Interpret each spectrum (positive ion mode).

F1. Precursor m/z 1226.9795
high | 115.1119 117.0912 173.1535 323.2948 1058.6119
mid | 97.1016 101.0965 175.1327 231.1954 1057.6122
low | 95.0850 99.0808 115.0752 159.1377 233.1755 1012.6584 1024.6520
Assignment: Low-mass fragments fit 173.1535 C10H21O2+, 117.0912 C6H13O2+, 115.1119 C7H15O+, 101.0965 C6H13O+, 97.1016 C7H13+. No formula scored well. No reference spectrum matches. RT 13.8 min.

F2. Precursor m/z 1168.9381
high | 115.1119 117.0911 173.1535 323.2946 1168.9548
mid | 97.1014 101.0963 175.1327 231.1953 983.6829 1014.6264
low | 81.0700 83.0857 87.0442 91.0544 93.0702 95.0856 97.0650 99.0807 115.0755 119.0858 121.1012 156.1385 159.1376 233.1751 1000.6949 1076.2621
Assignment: Low-mass fragments fit 173.1535 C10H21O2+, 117.0911 C6H13O2+, 115.1119 C7H15O+, 101.0963 C6H13O+, 97.1014 C7H13+. No formula scored well. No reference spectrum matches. RT 13.8 min.

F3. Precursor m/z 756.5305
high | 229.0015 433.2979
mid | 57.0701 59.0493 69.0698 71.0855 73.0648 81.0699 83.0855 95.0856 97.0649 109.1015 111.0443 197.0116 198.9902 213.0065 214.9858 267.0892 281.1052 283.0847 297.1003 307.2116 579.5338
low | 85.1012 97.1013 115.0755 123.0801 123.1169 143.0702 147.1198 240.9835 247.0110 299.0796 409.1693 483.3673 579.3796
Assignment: Low-mass fragments fit 111.0443 C6H7O2+, 109.1015 C8H13+, 97.0649 C6H9O+, 95.0856 C7H11+, 83.0855 C6H11+, 81.0699 C6H9+, 73.0648 C4H9O+, 71.0855 C5H11+, 69.0698 C5H9+, 59.0493 C3H7O+, 57.0701 C4H9+. No formula scored well. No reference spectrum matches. RT 13.8 min.

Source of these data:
Source given for the study: environmental samples
Mass spectrometer: Q Exactive
Material: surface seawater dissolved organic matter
Setting: pier surface seawater
Extract: solid phase extraction (PPL)
Method: positive mode, MS2 DDA, Q Exactive
Project: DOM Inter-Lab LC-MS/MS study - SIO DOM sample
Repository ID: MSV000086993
